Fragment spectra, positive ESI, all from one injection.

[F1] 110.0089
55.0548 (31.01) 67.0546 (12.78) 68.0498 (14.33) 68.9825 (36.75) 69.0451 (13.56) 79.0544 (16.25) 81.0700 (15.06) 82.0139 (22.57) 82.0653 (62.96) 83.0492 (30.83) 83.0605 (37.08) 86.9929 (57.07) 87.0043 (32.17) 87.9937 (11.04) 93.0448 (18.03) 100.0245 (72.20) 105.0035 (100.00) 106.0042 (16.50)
Likely magnesium adduct ion: MgC3H4NO2+. Estimated probability 0.79. Elutes at 1.5 min.

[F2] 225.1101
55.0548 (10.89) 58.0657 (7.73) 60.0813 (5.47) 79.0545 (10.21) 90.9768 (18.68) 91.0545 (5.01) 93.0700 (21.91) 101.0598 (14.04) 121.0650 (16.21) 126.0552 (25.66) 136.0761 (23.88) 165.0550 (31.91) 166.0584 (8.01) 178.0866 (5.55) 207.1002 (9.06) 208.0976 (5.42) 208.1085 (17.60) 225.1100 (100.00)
Ion C10H18NaO4+, likely [M+Na]+ of C10H18O4; structure open. Elutes at 1.3 min.

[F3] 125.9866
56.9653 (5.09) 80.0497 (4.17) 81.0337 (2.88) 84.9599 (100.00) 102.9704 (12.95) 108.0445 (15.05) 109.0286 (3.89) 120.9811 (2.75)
Likely calcium adduct ion: CaC3H4NO2+. Estimated probability 0.65. Elutes at 1.1 min.

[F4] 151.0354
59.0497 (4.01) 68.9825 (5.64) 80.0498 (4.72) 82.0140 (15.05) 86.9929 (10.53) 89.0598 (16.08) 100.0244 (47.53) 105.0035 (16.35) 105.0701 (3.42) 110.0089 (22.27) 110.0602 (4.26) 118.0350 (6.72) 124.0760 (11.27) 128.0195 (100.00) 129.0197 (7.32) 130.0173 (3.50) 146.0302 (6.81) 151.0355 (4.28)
Likely magnesium adduct ion: MgC5H7N2O2+. Estimated probability 0.79. Elutes at 1.0 min.

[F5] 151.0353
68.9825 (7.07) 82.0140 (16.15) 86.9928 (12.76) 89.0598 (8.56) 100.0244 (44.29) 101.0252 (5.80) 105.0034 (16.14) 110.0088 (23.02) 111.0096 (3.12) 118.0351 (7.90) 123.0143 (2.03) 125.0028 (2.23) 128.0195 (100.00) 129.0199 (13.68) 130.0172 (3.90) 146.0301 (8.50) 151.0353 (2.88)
Likely magnesium adduct ion: MgC5H7N2O2+. Estimated probability 0.79. Elutes at 0.1 min.

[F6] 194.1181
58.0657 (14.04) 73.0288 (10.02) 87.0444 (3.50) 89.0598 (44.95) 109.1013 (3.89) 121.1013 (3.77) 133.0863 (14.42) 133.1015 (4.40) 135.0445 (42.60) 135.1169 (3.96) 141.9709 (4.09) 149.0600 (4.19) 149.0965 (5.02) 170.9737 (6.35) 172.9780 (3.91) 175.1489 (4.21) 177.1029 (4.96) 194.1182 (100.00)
Composition C11H16NO2+; not identified further. This scan alone may not settle the call. Estimated probability 0.96. Elutes at 1.6 min.
Peak formulas, by exact mass: 194.1182 = C11H16NO2+ precursor | 149.0965 = C10H13O+ (CH3NO lost) | 149.0600 = C9H9O2+ (C2H7N lost) | 135.1169 = C10H15+ (CHNO2 lost) | 135.0445 = C8H7O2+ (C3H9N lost) | 133.1015 = C10H13+ (CH3NO2 lost) | 121.1013 = C9H13+ (C2H3NO2 lost) | 109.1013 = C8H13+ (C3H3NO2 lost) | 87.0444 = C4H7O2+ | 73.0288 = C3H5O2+ | 58.0657 = C3H8N+

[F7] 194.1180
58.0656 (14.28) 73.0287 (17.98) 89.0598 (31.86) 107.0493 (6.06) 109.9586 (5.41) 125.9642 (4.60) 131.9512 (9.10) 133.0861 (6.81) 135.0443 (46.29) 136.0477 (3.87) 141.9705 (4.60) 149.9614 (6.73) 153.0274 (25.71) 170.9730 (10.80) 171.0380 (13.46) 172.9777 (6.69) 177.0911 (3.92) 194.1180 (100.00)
Ion formula probably C11H16NO2+. Estimated probability 0.68. Elutes at 0.0 min.
Peak formulas, by exact mass: 194.1180 = C11H16NO2+ precursor | 177.0911 = C11H13O2+ (NH3 lost) | 135.0443 = C8H7O2+ (C3H9N lost) | 107.0493 = C7H7O+ (C4H9NO lost) | 73.0287 = C3H5O2+ | 58.0656 = C3H8N+
Ranked candidates: 0.19 (4-carboxyphenyl)methyl-trimethylazanium, C[N+](C)(C)Cc1ccc(C(=O)O)cc1 as [M]+ | 0.07 (3-carboxyphenyl)methyl-trimethylazanium, C[N+](C)(C)Cc1cccc(C(=O)O)c1 as [M]+ | 0.06 1,3-Benzodioxolylbutanamine, CCC(N)Cc1ccc2c(c1)OCO2 as [M+H]+ | 0.68 none of these

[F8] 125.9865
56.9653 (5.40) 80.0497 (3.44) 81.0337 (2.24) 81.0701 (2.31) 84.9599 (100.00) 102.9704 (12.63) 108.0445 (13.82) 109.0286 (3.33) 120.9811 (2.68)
Likely calcium adduct ion: CaC3H4NO2+. Estimated probability 0.65. Elutes at 1.5 min.

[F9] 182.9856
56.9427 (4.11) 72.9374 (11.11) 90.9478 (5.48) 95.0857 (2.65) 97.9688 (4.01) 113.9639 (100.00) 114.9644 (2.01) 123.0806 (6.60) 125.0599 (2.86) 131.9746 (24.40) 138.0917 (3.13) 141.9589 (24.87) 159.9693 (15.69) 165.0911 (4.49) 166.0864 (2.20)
Reads as inorganic or metal-containing ion. Estimated probability 0.80. Elutes at 1.5 min.

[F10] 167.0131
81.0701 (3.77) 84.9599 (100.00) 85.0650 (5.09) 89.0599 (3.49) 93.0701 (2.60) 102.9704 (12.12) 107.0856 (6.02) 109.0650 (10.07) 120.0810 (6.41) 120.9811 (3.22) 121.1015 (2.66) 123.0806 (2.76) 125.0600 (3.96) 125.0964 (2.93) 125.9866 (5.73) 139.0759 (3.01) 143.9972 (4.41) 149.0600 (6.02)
Likely calcium adduct ion: CaC5H7N2O2+. Estimated probability 0.54. Elutes at 1.2 min.

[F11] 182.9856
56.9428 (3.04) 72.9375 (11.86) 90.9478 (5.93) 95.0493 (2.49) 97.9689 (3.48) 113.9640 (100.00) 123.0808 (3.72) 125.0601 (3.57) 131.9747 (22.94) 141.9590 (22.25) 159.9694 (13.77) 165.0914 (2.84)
Reads as inorganic or metal-containing ion. Estimated probability 0.80. Elutes at 1.3 min.

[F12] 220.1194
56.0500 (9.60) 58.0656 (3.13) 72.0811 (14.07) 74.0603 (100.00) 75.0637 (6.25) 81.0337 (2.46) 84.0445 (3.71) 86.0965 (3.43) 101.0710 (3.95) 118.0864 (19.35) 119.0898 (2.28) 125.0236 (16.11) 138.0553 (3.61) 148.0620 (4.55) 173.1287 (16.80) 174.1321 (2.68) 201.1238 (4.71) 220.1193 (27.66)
[M+H]+ of C10H13N5O; best candidate, uncertain: Zeatin, CC(=CCNc1nc[nH]c2ncnc1-2)CO. Estimated probability 0.62. Elutes at 0.3 min.
Peak formulas, by exact mass: 220.1193 = C10H14N5O+ precursor | 148.0620 = C6H6N5+ (C4H8O lost) | 74.0603 = C3H8NO+ | 72.0811 = C4H10N+ | 56.0500 = C3H6N+
Ranked candidates for C10H13N5O [M+H]+: 0.62 Zeatin, CC(=CCNc1nc[nH]c2ncnc1-2)CO | 0.04 1-(7H-purin-6-yl)piperidin-4-ol, OC1CCN(c2ncnc3nc[nH]c23)CC1 | 0.34 none of these

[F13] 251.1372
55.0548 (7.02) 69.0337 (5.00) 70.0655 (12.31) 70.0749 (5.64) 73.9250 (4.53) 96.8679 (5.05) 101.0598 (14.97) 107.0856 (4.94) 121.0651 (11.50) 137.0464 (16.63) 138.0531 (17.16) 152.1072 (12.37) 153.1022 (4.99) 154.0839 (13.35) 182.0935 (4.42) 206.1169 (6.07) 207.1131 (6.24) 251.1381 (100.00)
Ion C11H20N2NaO3+, likely [M+Na]+ of C11H20N2O3; structure open. This scan alone may not settle the call. Estimated probability 0.72. Elutes at 1.0 min.
Peak formulas, by exact mass: 251.1381 = C11H20N2NaO3+ precursor | 154.0839 = C6H13NNaO2+ (C5H7NO lost) | 153.1022 = C8H13N2O+ (C3H7NaO2 lost) | 152.1072 = C9H14NO+ (C2H6NNaO2 lost) | 138.0531 = C5H9NNaO2+ | 121.0651 = C8H9O+ | 107.0856 = C8H11+ | 101.0598 = C5H9O2+ | 70.0655 = C4H8N+ | 69.0337 = C4H5O+ | 55.0548 = C4H7+
Ranked candidates for C11H20N2O3 [M+Na]+: 0.10 Leucylproline, CC(C)CC(N)C(=O)N1CCCC1C(=O)O | 0.05 H-Ile-Pro-OH, CCC(C)C(N)C(=O)N1CCCC1C(=O)O | 0.85 none of these

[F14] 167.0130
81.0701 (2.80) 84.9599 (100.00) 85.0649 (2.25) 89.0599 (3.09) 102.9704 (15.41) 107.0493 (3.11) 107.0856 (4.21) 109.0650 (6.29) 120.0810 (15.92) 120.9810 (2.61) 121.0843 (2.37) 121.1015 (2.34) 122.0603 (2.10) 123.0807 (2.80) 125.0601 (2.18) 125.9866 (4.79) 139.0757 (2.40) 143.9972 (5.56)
Likely calcium adduct ion: CaC5H7N2O2+. Estimated probability 0.54. Elutes at 1.0 min.

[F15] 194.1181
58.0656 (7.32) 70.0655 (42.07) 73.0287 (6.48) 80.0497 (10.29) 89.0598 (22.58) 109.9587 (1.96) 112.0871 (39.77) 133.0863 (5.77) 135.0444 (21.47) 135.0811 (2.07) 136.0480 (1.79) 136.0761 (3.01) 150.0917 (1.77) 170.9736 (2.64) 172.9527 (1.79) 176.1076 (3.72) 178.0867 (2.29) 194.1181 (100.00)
Composition C11H16NO2+; not identified further. This scan alone may not settle the call. Estimated probability 0.97. Elutes at 1.0 min.
Peak formulas, by exact mass: 194.1181 = C11H16NO2+ precursor | 178.0867 = C10H12NO2+ (CH4 lost) | 176.1076 = C11H14NO+ (H2O lost) | 150.0917 = C9H12NO+ (C2H4O lost) | 136.0761 = C8H10NO+ (C3H6O lost) | 135.0811 = C9H11O+ (C2H5NO lost) | 135.0444 = C8H7O2+ (C3H9N lost) | 80.0497 = C5H6N+ | 73.0287 = C3H5O2+ | 70.0655 = C4H8N+ | 58.0656 = C3H8N+
Ranked candidates for C11H15NO2 [M+H]+: 0.41 3,4-Methylenedioxy-N-methylamphetamine (MDMA), CNC(C)Cc1ccc2c(c1)OCO2 | 0.04 1,3-Benzodioxolylbutanamine, CCC(N)Cc1ccc2c(c1)OCO2 | 0.55 none of these

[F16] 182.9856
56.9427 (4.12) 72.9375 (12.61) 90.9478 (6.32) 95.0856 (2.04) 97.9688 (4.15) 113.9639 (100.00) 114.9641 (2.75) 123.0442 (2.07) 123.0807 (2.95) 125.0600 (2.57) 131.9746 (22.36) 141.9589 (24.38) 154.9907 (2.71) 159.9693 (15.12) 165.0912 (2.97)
Reads as inorganic or metal-containing ion. Estimated probability 0.80. Elutes at 1.1 min.

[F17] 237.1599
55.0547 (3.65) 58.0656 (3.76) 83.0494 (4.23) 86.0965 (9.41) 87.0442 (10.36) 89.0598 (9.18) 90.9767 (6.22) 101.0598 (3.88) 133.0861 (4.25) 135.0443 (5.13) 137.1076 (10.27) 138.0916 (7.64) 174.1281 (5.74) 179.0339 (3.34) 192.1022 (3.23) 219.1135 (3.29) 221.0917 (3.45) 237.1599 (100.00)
Ion formula probably C13H21N2O2+. Estimated probability 0.84. Elutes at 1.5 min.
Peak formulas, by exact mass: 237.1599 = C13H21N2O2+ precursor | 192.1022 = C11H14NO2+ (C2H7N lost) | 174.1281 = C12H16N+ (CH5NO2 lost) | 138.0916 = C8H12NO+ (C5H9NO lost) | 137.1076 = C8H13N2+ | 135.0443 = C8H7O2+ | 101.0598 = C5H9O2+ | 87.0442 = C4H7O2+ | 86.0965 = C5H12N+ | 83.0494 = C5H7O+ | 58.0656 = C3H8N+ | 55.0547 = C4H7+
Ranked candidates for C13H20N2O2 [M+H]+: 0.13 4-[[3-(ethylamino)propylamino]methyl]benzoic acid, CCNCCCNCc1ccc(C(=O)O)cc1 | 0.10 4-[[3-(dimethylamino)propylamino]methyl]benzoic acid, CN(C)CCCNCc1ccc(C(=O)O)cc1 | 0.77 none of these

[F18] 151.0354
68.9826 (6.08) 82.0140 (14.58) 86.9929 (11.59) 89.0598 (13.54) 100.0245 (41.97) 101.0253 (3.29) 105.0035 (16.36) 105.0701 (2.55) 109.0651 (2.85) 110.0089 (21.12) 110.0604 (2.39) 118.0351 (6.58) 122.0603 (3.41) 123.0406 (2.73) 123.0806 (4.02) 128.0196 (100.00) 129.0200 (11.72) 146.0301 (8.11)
Likely magnesium adduct ion: MgC5H7N2O2+. Estimated probability 0.79. Elutes at 1.4 min.

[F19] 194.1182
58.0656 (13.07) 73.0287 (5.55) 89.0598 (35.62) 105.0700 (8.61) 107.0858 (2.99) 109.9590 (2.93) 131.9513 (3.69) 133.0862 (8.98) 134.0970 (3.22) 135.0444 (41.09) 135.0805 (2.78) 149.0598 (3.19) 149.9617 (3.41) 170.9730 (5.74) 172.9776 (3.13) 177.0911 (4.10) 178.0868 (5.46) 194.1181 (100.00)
Ion formula probably C11H16NO2+. Estimated probability 0.66. Elutes at 1.4 min.
Peak formulas, by exact mass: 194.1181 = C11H16NO2+ precursor | 178.0868 = C10H12NO2+ (CH4 lost) | 177.0911 = C11H13O2+ (NH3 lost) | 149.0598 = C9H9O2+ (C2H7N lost) | 135.0805 = C9H11O+ (C2H5NO lost) | 135.0444 = C8H7O2+ (C3H9N lost) | 134.0970 = C9H12N+ (C2H4O2 lost) | 107.0858 = C8H11+ (C3H5NO2 lost) | 105.0700 = C8H9+ (C3H7NO2 lost) | 73.0287 = C3H5O2+ | 58.0656 = C3H8N+
Ranked candidates for C11H16NO2 [M]+: 0.30 (3-carboxyphenyl)methyl-trimethylazanium, C[N+](C)(C)Cc1cccc(C(=O)O)c1 | 0.05 (4-carboxyphenyl)methyl-trimethylazanium, C[N+](C)(C)Cc1ccc(C(=O)O)cc1 | 0.65 none of these

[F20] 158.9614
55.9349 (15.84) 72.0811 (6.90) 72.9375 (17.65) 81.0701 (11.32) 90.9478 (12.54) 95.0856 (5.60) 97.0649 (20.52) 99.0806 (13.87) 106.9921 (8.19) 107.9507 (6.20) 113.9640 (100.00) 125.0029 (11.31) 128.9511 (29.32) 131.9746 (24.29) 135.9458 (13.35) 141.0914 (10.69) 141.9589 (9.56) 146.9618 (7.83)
Reads as inorganic or metal-containing ion. Estimated probability 0.80. Elutes at 1.2 min.

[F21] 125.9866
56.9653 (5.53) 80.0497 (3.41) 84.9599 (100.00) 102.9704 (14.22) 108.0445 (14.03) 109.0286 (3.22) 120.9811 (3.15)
Likely calcium adduct ion: CaC3H4NO2+. Estimated probability 0.65. Elutes at 1.3 min.

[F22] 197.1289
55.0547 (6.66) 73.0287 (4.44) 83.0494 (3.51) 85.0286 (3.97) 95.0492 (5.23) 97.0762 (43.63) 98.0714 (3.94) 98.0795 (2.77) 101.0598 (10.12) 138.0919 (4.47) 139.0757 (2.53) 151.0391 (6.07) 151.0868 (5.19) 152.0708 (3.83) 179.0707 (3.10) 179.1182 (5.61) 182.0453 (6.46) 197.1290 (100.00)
Ion C10H17N2O2+, likely [M+H]+ of C10H16N2O2; structure open. This scan alone may not settle the call. Estimated probability 0.77. Elutes at 0.8 min.
Peak formulas, by exact mass: 197.1290 = C10H17N2O2+ precursor | 179.1182 = C10H15N2O+ (H2O lost) | 152.0708 = C8H10NO2+ (C2H7N lost) | 151.0868 = C8H11N2O+ (C2H6O lost) | 139.0757 = C8H11O2+ (C2H6N2 lost) | 138.0919 = C8H12NO+ (C2H5NO lost) | 101.0598 = C5H9O2+ (C5H8N2 lost) | 97.0762 = C5H9N2+ | 95.0492 = C6H7O+ | 85.0286 = C4H5O2+ | 83.0494 = C5H7O+ | 73.0287 = C3H5O2+ | 55.0547 = C4H7+

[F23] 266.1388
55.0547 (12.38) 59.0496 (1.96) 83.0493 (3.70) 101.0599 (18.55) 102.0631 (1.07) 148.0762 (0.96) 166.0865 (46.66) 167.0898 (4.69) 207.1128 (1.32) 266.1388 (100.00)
Ion formula probably C14H20NO4+. Estimated probability 0.83. Elutes at 0.8 min.
Peak formulas, by exact mass: 266.1388 = C14H20NO4+ precursor | 166.0865 = C9H12NO2+ | 101.0599 = C5H9O2+ | 83.0493 = C5H7O+ | 59.0496 = C3H7O+ | 55.0547 = C4H7+

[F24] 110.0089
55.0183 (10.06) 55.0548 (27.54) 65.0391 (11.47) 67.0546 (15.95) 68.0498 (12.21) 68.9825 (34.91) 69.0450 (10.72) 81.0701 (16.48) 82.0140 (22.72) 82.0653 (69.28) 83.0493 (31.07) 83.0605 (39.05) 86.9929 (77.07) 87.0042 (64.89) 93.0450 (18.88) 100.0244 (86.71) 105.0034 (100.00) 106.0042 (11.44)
Likely magnesium adduct ion: MgC3H4NO2+. Estimated probability 0.79. Elutes at 1.1 min.

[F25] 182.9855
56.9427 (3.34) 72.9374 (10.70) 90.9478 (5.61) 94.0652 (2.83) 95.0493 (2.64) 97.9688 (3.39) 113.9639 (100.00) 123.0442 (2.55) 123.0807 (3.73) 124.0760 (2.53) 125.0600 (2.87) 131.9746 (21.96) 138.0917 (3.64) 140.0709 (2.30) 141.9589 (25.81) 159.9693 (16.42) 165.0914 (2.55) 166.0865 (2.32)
Reads as inorganic or metal-containing ion. Estimated probability 0.80. Elutes at 0.8 min.

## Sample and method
Source: Homo sapiens
Acquired on: Q Exactive
Study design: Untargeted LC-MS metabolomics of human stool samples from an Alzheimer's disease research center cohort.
Sample metadata: material: stool
Title: U19 Stanford ADRC Samples
MassIVE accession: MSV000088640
